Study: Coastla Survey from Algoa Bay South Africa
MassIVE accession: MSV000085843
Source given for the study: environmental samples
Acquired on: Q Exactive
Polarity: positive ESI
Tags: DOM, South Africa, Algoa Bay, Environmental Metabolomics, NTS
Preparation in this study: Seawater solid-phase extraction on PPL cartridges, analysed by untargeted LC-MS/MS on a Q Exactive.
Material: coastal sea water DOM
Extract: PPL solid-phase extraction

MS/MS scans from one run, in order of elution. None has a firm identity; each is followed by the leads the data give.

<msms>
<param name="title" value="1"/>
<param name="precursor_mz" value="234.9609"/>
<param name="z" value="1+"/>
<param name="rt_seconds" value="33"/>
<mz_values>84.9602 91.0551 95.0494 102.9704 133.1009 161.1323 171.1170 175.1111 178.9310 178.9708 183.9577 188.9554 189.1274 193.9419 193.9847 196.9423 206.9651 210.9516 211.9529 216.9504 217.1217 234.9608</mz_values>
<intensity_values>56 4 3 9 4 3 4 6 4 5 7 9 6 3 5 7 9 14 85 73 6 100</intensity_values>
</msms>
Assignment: Reads as inorganic or metal-containing ion. Estimated probability 0.80.

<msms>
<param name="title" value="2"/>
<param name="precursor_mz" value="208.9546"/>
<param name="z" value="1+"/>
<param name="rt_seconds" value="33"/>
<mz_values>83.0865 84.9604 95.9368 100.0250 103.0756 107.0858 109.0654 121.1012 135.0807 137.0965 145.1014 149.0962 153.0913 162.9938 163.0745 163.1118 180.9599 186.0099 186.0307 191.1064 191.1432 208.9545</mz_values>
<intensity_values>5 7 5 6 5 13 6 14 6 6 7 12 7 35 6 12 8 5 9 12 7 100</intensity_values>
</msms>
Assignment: Reads as inorganic or metal-containing ion. A better scan would help confirm this. Estimated probability 0.78.

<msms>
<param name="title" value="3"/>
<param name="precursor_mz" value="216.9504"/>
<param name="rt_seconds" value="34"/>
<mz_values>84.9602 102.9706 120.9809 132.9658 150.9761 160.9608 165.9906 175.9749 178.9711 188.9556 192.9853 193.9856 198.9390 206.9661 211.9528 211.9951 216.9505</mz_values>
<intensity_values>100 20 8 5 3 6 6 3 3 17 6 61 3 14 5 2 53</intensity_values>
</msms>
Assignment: Reads as inorganic or metal-containing ion. Estimated probability 0.80.

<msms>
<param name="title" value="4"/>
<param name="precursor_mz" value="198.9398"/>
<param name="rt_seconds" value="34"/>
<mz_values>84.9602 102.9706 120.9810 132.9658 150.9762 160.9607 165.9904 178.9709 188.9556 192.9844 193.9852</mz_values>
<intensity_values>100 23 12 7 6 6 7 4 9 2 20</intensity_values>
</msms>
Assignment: Reads as inorganic or metal-containing ion. Estimated probability 0.80.

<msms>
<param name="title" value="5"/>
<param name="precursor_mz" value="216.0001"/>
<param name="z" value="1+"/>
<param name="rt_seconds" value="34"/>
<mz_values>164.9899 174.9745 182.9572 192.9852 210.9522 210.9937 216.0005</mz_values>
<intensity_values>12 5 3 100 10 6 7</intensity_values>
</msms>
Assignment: Reads as inorganic or metal-containing ion. Estimated probability 0.80.

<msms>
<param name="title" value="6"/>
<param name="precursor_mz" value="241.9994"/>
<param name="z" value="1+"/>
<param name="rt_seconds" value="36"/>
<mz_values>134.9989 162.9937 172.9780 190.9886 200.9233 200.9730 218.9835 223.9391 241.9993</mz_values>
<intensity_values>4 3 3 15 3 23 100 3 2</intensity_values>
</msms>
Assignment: Reads as inorganic or metal-containing ion. Estimated probability 0.80.

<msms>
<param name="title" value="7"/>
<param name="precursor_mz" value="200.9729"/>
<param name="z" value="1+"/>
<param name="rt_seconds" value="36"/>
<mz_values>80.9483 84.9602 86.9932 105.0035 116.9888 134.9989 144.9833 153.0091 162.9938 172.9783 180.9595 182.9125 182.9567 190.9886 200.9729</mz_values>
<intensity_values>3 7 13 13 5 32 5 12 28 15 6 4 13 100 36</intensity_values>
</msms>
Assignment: Probably not a sample metabolite as such: calcium adduct ion, CaC8H3NO3+. A better scan would help confirm this. Estimated probability 0.91.

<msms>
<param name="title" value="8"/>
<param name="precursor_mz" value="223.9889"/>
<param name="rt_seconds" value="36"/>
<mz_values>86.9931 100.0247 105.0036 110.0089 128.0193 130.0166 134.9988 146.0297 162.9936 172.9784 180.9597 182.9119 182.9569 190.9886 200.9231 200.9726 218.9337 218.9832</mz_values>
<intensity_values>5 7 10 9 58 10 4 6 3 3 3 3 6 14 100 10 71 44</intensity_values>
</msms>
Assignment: Reads as inorganic or metal-containing ion. A better scan would help confirm this. Estimated probability 0.78.

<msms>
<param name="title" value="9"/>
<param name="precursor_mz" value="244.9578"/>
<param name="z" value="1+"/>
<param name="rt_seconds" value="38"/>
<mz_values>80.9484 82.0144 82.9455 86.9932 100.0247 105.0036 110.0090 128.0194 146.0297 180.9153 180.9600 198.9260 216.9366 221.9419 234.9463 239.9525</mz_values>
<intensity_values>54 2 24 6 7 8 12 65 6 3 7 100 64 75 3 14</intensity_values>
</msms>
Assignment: Reads as inorganic or metal-containing ion. Estimated probability 0.80.

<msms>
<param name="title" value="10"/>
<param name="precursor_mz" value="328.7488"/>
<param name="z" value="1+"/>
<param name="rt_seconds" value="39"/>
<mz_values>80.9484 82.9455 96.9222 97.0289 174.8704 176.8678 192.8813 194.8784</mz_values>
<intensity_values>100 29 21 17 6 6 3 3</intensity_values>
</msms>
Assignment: Reads as inorganic or metal-containing ion. Estimated probability 0.80.

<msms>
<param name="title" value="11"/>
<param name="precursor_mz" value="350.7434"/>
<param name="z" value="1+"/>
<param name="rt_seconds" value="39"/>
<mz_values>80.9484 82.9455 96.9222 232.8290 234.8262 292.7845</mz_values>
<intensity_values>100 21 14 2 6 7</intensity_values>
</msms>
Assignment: Reads as inorganic or metal-containing ion. Estimated probability 0.80.

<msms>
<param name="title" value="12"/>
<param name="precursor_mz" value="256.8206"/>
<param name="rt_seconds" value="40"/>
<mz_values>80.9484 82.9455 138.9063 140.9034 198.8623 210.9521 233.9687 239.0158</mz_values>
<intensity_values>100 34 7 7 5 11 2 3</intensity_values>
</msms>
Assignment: Reads as inorganic or metal-containing ion. Estimated probability 0.80.

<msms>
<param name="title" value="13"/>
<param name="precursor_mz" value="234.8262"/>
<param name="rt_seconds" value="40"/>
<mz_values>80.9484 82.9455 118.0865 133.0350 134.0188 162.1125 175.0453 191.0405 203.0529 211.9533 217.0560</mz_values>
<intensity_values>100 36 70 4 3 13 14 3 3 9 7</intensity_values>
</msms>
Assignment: Reads as inorganic or metal-containing ion. A better scan would help confirm this. Estimated probability 0.78.

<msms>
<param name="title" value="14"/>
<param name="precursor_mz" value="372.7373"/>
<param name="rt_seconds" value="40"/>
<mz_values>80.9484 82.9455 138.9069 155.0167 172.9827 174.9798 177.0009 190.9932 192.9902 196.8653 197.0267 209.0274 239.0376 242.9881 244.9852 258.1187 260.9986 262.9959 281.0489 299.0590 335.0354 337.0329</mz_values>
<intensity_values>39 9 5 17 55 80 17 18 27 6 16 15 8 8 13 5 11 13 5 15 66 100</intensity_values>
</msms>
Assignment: Reads as inorganic or metal-containing ion. A better scan would help confirm this. Estimated probability 0.77.

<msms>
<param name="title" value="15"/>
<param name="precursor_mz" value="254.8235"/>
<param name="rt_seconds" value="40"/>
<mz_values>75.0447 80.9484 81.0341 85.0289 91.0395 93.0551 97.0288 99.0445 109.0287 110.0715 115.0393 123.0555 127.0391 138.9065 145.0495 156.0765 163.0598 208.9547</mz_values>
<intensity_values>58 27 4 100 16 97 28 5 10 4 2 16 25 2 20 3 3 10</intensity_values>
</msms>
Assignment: Formula: undetermined. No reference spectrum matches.

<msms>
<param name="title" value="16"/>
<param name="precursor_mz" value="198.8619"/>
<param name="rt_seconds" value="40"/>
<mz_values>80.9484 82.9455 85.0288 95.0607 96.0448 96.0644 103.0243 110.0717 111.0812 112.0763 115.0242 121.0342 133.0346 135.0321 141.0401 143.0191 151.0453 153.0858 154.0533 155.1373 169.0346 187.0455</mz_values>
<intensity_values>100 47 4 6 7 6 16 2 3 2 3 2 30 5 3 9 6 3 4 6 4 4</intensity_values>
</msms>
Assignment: Reads as inorganic or metal-containing ion. Estimated probability 0.80.

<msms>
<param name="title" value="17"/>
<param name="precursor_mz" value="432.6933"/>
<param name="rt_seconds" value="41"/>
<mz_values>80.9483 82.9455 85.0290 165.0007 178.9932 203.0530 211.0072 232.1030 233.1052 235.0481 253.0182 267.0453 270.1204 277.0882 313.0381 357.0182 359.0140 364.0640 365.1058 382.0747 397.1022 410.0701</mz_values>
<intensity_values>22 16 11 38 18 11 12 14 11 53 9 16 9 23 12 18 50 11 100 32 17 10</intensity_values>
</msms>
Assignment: Reads as inorganic or metal-containing ion. A better scan would help confirm this. Estimated probability 0.78.

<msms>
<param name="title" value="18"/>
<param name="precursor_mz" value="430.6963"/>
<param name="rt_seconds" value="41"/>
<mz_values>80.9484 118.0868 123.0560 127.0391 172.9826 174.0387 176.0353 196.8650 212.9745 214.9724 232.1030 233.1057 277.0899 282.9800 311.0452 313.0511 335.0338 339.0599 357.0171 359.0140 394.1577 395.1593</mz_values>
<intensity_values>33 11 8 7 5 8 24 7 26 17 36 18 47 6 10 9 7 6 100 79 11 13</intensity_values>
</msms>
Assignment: Reads as inorganic or metal-containing ion. A better scan would help confirm this. Estimated probability 0.78.

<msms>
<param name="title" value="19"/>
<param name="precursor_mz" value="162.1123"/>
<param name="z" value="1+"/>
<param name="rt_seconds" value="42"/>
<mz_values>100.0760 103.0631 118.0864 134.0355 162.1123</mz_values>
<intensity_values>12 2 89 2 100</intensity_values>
<annotation>"C5H10NO+ loss of C2H6O2" "" "C5H12NO2+ loss of C2H4O" "" "precursor"</annotation>
</msms>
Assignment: Likely formula C7H16NO3 ([M]+, ion C7H16NO3+). Estimated probability 0.78.
Chance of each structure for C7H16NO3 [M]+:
  0.17 C[N+](C)(C)CC(=O)OCCO (in silico)
  0.83 other

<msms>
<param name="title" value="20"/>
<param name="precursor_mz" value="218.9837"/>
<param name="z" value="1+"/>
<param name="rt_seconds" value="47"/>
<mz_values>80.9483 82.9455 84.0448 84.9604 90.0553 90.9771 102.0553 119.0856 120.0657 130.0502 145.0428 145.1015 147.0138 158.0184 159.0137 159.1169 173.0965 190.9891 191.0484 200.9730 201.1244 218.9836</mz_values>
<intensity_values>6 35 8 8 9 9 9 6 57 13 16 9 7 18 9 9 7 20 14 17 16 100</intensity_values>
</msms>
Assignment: Reads as inorganic or metal-containing ion. A better scan would help confirm this. Estimated probability 0.78.

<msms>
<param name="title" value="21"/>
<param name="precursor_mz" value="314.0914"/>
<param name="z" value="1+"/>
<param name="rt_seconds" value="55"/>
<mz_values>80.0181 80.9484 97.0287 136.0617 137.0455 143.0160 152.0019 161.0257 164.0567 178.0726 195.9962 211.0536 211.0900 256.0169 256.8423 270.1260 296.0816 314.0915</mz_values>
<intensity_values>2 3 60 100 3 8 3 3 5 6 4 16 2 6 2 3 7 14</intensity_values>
<annotation>"" "" "C5H5O2+" "C5H6N5+ protonated adenine" "" "C6H7O2S+ loss of C5H9N5O2" "" "" "C6H6N5O+ loss of C5H10O3S" "C7H8N5O+ loss of C4H8O3S" "" "C9H11N2O2S+ loss of C2H5N3O2" "" "" "" "" "C11H14N5O3S+ loss of H2O" "precursor"</annotation>
</msms>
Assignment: [M+H]+ of C11H15N5O4S, probably 5'-Deoxy-5'-(methylsulfinyl)adenosine, C[S+]([O-])CC1OC(n2cnc3c(N)ncnc32)C(O)C1O. Class: 5'-deoxyribonucleosides. Estimated probability 0.71.
Chance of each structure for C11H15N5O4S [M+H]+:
  0.71 5'-Deoxy-5'-(methylsulfinyl)adenosine, C[S+]([O-])CC1OC(n2cnc3c(N)ncnc32)C(O)C1O
  0.29 other

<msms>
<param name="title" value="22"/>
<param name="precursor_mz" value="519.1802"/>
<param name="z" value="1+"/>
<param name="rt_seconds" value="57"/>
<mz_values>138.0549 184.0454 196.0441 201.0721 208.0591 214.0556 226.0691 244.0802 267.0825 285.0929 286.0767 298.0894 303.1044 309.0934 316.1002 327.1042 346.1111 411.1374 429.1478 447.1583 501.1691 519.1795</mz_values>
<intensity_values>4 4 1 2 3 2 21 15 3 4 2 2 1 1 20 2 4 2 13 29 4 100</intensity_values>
<annotation>"C7H8NO2+" "C4H10NO7+" "" "C4H13N2O7+" "C8H11NNaO4+" "C5H12NO8+" "C8H13NNaO5+" "C8H15NNaO6+" "C8H15N2O8+" "C8H17N2O9+" "C8H16NO10+" "C11H17NNaO7+" "C8H19N2O10+" "C10H17N2O9+" "C11H19NNaO8+" "C10H19N2O10+ loss of C9H13NaO3" "C12H21NNaO9+ loss of C7H11NO4" "C16H24N2NaO9+ loss of C3H8O4" "C16H26N2NaO10+ loss of C3H6O3" "C16H28N2NaO11+ loss of C3H4O2" "C19H30N2NaO12+ loss of H2O" "precursor"</annotation>
</msms>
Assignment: [M+Na]+ of C19H32N2O13, probably (NAG)(NAM)-None, CC(=O)NC1C(OC2C(CO)OC(O)C(NC(C)=O)C2OC(C)C(=O)O)OC(CO)C(O)C1O. Class: Organooxygen compounds. Estimated probability 0.73.
Chance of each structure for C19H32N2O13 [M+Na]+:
  0.73 (NAG)(NAM)-None, CC(=O)NC1C(OC2C(CO)OC(O)C(NC(C)=O)C2OC(C)C(=O)O)OC(CO)C(O)C1O
  0.10 CC(=O)NC(C=O)C(OC(C)C(=O)O)C(OC1OC(CO)C(O)C(O)C1NC(C)=O)C(O)CO
  0.03 beta-MurNAc-(1->4)-GlcpNAc, CC(=O)NC1C(O)OC(CO)C(OC2OC(CO)C(O)C(OC(C)C(=O)O)C2NC(C)=O)C1O
  0.14 other
